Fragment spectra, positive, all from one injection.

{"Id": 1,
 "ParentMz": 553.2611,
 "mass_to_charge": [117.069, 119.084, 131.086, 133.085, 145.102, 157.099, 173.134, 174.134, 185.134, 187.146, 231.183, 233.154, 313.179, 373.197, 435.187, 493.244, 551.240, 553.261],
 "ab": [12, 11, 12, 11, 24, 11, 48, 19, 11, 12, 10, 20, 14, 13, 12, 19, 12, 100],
 "assignment": ["C9H9+", "C9H11+", "C10H11+", "C6H13O3+", "C11H13+", "", "", "", "", "", "", "C15H21O2+", "C18H26NaO3+", "C20H30NaO5+", "C19H31O11+", "C26H37O9+ (H5NaO2 lost)", "", "C26H42NaO11+ (precursor)"]}
Call: Best ion formula, uncertain: C26H42NaO11+. It comes off at 309 s.

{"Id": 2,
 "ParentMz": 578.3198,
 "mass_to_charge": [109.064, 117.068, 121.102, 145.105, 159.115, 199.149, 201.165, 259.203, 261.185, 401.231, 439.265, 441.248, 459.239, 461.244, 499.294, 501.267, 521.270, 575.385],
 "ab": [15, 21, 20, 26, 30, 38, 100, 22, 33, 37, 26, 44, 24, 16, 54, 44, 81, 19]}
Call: Best ion formula, uncertain: C27H48NO12+. A better scan would help confirm this. It comes off at 331 s.

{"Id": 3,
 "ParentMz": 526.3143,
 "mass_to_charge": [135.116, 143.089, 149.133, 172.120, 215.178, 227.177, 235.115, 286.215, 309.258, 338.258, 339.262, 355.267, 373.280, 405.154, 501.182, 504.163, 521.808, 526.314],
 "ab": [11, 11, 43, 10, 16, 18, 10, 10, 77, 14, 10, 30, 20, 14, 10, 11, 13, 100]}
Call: Best ion formula, uncertain: C31H44NO6+. A better scan would help confirm this. It comes off at 315 s.

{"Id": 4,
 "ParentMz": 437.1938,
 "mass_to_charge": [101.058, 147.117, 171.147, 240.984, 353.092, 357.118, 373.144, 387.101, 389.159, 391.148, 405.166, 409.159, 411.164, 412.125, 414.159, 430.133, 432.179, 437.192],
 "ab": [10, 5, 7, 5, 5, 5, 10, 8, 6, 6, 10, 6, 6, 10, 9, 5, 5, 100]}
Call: Best ion formula, uncertain: C24H30NaO6+. A better scan would help confirm this. It comes off at 311 s.

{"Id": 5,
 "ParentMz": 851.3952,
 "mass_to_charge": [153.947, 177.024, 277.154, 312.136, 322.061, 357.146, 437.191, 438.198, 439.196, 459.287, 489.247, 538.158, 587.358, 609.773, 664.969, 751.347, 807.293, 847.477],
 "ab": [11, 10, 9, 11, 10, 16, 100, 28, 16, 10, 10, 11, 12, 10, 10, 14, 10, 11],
 "assignment": ["", "", "", "C19H20O4+•", "", "", "", "", "", "", "", "", "", "", "", "", "", ""]}
Call: Best ion formula, uncertain: C48H60NaO12+. A better scan would help confirm this. It comes off at 311 s.

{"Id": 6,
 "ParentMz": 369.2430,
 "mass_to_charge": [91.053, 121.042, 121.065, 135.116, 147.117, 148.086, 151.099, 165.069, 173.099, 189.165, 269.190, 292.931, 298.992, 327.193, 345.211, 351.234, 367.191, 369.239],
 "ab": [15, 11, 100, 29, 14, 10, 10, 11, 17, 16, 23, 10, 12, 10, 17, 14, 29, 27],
 "assignment": ["C7H7+", "", "C8H9O+", "C10H15+", "C11H15+", "", "", "C13H9+", "", "", "C19H25O+", "", "", "C21H27O3+ (C3H6 lost)", "", "", "", "C24H33O3+ (precursor)"]}
Call: Best ion formula, uncertain: C24H33O3+. It comes off at 330 s.
Candidates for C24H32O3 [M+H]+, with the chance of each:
  CCC=CCOC1CC2C(CCC3(C)C(=O)CCC23)C2(C)C=CC(=O)C=C12: 0.12
  C=CCC1CC2=CC(=O)C=CC2(C)C2CCC3(C)C(OC(C)=O)CCC3C12: 0.09
  CC12C=CC(=O)C=C1CCC1C2CCC2(C)C(OC3=CCCC3O)CCC12 (in silico): 0.05
  CC(C=CC(=O)O)C1CCC2C3CCC4=CC(=O)C=CC4(C)C3CCC12C: 0.03
  not listed: 0.71

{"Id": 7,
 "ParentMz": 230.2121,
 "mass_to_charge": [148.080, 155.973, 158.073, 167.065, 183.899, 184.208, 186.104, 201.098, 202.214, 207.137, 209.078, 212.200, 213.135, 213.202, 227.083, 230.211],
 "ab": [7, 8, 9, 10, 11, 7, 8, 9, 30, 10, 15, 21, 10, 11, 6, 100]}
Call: Best ion formula, uncertain: C13H28NO2+. It comes off at 309 s.

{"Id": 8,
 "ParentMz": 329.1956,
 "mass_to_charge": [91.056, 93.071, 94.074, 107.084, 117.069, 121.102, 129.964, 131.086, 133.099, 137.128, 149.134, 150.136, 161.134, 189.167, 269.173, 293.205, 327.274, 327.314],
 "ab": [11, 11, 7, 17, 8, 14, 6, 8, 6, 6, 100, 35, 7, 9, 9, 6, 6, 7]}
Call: Ion formula C17H29O6+; adduct and structure open. A better scan would help confirm this. Much of the strong signal is not assigned to this ion. It comes off at 314 s.

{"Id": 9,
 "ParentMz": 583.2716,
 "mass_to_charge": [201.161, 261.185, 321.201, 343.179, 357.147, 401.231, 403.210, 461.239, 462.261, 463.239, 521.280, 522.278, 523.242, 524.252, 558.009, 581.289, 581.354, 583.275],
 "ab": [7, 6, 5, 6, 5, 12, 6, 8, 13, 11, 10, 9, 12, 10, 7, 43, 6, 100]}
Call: Best ion formula, uncertain: C27H44NaO12+. A better scan would help confirm this. It comes off at 332 s.

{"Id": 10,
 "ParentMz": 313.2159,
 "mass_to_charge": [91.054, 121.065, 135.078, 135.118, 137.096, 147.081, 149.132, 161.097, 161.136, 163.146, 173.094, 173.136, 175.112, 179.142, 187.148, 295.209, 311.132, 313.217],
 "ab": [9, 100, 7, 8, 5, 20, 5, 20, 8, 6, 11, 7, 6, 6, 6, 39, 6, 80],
 "assignment": ["C7H7+", "C8H9O+", "", "", "C9H13O+", "C10H11O+", "C11H17+", "C11H13O+", "", "", "", "", "C12H15O+", "C12H19O+", "C14H19+", "", "", "C21H29O2+ (precursor)"]}
Call: Likely formula C21H28O2 ([M+H]+, ion C21H29O2+). It comes off at 312 s.
Candidates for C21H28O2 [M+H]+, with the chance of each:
  Delta(1)-progesterone, CC(=O)C1CCC2C3CCC4=CC(=O)C=CC4(C)C3CCC12C: 0.48
  CCCC12CCC3C(CCC4=CC(=O)C=CC43C)C1CCC2=O: 0.05
  18-hydroxypregna-1,4,20-trien-3-one, C=CC1CCC2C3CCC4=CC(=O)C=CC4(C)C3CCC12CO: 0.05
  not listed: 0.42

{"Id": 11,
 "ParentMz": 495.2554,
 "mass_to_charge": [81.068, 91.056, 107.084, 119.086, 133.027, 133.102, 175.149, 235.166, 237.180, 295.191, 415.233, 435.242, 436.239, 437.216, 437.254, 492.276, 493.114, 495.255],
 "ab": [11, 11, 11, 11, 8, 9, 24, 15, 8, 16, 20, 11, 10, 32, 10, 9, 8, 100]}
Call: Best ion formula, uncertain: C24H40NaO9+. A better scan would help confirm this. It comes off at 321 s.

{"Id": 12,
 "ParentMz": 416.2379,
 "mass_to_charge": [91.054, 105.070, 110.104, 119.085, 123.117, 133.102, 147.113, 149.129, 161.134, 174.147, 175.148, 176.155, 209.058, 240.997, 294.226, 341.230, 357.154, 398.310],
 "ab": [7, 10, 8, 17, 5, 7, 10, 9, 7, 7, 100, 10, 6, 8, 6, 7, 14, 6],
 "assignment": ["C7H7+", "C8H9+", "", "C9H11+", "C9H15+", "", "C6H15N2O2+", "C6H17N2O2+", "", "", "C13H19+", "C13H20+•", "", "", "", "", "", ""]}
Call: Likely formula C23H33N3O2S ([M+H]+, ion C23H34N3O2S+). A better scan would help confirm this. It comes off at 327 s.
Candidates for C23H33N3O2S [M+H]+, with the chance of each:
  Cc1cc(C(C)(C)C)cc(C)c1CN1CCN(c2ccc(S(N)(=O)=O)cc2)CC1: 0.11
  not listed: 0.89

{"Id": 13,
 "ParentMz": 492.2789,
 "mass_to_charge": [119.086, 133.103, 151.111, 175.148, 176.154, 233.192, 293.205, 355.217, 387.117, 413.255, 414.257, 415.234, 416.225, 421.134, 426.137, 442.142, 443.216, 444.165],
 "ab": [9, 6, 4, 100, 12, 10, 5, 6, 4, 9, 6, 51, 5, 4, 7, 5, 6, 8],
 "assignment": ["C9H11+", "", "C10H15O+", "C13H19+", "", "", "", "", "", "C22H37O7+ (CH5NO3 lost)", "", "C21H35O8+ (C2H7NO2 lost)", "C20H34NO8+ (C3H8O2 lost)", "", "", "", "", ""]}
Call: Best ion formula, uncertain: C23H42NO10+. A better scan would help confirm this. It comes off at 325 s.

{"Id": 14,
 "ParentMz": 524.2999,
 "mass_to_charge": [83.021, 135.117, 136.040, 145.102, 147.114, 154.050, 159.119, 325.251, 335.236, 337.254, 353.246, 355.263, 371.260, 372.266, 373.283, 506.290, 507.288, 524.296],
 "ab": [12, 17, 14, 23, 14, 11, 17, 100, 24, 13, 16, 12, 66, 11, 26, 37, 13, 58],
 "assignment": ["", "C10H15+", "C7H6NO2+", "C11H13+", "", "C7H8NO3+", "", "C23H33O+", "C24H31O+", "C24H33O+", "C24H33O2+", "C24H35O2+", "", "C27H34N+", "", "C31H40NO5+ (H2O lost)", "", "C31H42NO6+ (precursor)"]}
Call: Best ion formula, uncertain: C31H42NO6+. It comes off at 318 s.
Candidates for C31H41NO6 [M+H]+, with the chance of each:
  CC12CCC3C(CCC4(O)CC(O)CCC34C=NCCc3ccc(O)cc3)C1(O)CCC2C1=CC(=O)OC1: 0.14
  not listed: 0.86

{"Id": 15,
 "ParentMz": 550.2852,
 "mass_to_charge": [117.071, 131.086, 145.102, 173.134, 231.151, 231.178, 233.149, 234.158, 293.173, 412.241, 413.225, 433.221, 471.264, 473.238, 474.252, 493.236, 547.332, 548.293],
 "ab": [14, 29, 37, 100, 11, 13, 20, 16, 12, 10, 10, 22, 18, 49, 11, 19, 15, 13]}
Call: Best ion formula, uncertain: C25H44NO12+. A better scan would help confirm this. It comes off at 307 s.

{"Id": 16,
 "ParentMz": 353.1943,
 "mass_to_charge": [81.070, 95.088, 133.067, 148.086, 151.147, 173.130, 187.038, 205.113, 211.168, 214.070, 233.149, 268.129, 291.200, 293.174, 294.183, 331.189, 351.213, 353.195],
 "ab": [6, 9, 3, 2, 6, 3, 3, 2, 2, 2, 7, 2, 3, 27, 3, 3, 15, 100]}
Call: Best ion formula, uncertain: C17H30NaO6+. A better scan would help confirm this. It comes off at 334 s.

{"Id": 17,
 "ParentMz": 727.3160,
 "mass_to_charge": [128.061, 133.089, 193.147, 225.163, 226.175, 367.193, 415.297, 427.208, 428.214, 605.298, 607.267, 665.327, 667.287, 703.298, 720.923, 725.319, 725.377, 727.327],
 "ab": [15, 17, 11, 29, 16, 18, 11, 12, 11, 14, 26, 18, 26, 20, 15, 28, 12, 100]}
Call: Best ion formula, uncertain: C33H52NaO16+. Another ion of the same compound would help confirm this. It comes off at 328 s.

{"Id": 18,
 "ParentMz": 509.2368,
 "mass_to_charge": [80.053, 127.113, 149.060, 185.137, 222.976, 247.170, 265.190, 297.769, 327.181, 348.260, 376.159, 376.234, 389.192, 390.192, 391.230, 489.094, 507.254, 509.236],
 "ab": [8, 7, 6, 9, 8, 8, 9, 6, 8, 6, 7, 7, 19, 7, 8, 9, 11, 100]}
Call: Best ion formula, uncertain: C24H38NaO10+. A better scan would help confirm this. It comes off at 322 s.

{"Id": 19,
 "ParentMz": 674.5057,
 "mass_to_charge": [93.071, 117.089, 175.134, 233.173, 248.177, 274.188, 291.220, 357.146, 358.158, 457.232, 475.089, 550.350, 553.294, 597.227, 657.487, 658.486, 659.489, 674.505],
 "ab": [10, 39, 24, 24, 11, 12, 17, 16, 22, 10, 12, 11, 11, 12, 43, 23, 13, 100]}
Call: Ion formula C33H72NO12+; adduct and structure open. A better scan would help confirm this. It comes off at 320 s.

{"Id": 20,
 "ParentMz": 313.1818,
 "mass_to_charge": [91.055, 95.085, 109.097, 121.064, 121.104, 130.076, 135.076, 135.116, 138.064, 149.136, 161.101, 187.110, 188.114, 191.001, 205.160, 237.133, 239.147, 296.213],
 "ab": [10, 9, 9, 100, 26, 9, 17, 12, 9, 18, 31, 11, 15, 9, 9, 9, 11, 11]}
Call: Best ion formula, uncertain: C17H29O3S+. A better scan would help confirm this. It comes off at 313 s.

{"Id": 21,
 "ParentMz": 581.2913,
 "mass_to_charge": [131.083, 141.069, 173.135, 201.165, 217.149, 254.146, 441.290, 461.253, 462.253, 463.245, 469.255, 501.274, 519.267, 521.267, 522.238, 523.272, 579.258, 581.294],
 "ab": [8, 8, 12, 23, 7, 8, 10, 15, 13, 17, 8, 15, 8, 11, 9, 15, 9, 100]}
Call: Best ion formula, uncertain: C30H45O11+. A better scan would help confirm this. It comes off at 333 s.

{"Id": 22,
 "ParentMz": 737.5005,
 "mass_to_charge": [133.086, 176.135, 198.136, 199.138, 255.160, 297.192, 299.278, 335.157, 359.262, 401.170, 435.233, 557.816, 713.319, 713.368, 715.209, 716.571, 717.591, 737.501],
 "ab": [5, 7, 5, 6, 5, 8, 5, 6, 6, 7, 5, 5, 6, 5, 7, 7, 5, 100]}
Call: Ion formula C36H74NaO13+; adduct and structure open. Another ion of the same compound would help confirm this. It comes off at 333 s.

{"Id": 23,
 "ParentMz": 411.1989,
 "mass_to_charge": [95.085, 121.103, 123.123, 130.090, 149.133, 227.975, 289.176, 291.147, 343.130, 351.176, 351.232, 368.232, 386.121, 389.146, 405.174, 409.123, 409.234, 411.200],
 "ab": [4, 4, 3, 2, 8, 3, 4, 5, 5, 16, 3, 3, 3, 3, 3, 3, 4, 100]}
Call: Best ion formula, uncertain: C19H32NaO8+. It comes off at 308 s.

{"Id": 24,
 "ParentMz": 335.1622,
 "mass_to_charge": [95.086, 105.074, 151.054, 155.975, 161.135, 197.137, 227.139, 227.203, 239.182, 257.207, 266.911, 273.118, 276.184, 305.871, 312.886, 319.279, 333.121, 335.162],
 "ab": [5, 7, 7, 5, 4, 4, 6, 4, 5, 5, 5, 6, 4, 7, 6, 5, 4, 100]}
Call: Tentatively trenbolone acetate, CC(=O)OC1CCC2C3CCC4=CC(=O)CCC4=C3C=CC12C (C20H24O3, [M+Na]+). It comes off at 321 s.

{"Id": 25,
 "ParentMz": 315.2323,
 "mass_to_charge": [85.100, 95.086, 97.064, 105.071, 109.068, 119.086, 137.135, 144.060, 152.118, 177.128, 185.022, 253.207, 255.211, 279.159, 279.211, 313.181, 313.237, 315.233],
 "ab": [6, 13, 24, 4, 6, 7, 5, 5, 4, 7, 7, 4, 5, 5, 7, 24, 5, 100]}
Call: Ion formula C21H31O2+; adduct and structure open. It comes off at 331 s.

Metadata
Organism: Homo sapiens
MS platform: maXis
Study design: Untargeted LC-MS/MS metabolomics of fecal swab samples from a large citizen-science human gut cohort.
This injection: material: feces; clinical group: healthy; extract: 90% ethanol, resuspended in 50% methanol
Title: AmericanGut3K dataset
